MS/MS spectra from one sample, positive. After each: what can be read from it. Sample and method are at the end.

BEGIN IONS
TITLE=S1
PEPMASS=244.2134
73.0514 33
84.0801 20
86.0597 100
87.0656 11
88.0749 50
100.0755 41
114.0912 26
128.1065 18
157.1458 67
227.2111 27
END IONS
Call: No formula scored well. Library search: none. RT = 12.2 min

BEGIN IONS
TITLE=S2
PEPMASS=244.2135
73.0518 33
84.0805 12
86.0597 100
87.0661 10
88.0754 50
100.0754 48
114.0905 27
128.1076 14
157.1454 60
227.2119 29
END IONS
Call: No formula scored well. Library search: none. RT = 12.8 min

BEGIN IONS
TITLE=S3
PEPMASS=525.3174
83.0851 11 C6H11+
95.0850 12 C7H11+
97.1011 11 C7H13+
98.9838 25 H4O4P+
109.1004 8 C8H13+
155.0103 17 C3H8O5P+
173.0212 9 C3H10O6P+
353.3051 100 C22H41O3+
354.3082 23
489.2978 8 C25H46O7P+ (2 H2O lost)
END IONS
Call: Ion C25H50O9P+, likely [M+H]+ of C25H49O9P; structure open. RT = 12.6 min

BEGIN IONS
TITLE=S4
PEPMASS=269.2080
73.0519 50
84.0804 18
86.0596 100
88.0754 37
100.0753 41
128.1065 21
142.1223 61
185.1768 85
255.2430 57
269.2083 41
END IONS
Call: No formula scored well. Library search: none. RT = 11.5 min

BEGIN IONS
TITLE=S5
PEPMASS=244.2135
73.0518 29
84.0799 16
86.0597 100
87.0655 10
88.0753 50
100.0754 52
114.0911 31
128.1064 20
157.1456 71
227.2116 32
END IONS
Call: No formula scored well. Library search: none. RT = 11.7 min

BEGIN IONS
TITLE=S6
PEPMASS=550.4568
149.0233 6 C8H5O3+
197.1638 40 C11H21N2O+
243.1700 93 C12H23N2O3+
244.1730 10
308.2950 48 C20H38NO+
309.2990 7
504.4529 8 C31H58N3O2+ (CH2O2 lost)
550.4561 100 C32H60N3O4+ precursor
END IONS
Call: Ion formula probably C32H60N3O4+. RT = 12.6 min

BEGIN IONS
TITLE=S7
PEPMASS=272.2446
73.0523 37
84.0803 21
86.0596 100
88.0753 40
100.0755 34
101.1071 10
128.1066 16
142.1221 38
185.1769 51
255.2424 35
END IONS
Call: Small ions: 101.1071 C5H13N2+. No formula scored well. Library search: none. RT = 12.9 min

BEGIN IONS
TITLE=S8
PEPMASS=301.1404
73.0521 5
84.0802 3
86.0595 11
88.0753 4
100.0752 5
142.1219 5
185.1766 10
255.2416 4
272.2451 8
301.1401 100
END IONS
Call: Small ions: 88.0753 C4H10NO+, 86.0595 C4H8NO+, 84.0802 C5H10N+. No formula scored well. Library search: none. RT = 12.5 min

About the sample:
Sample origin: Burkholderia cenocepacia
Instrument: impact II
Extract: ethyl acetate
Strain: K56-2
Method: positive mode, impact II
Medium: M9 minimal medium
Genotype: hmgA mutant (pyomelanin-producing)
Dataset: 04142022 B.cenocepacia pigment specific metabolism
Keywords: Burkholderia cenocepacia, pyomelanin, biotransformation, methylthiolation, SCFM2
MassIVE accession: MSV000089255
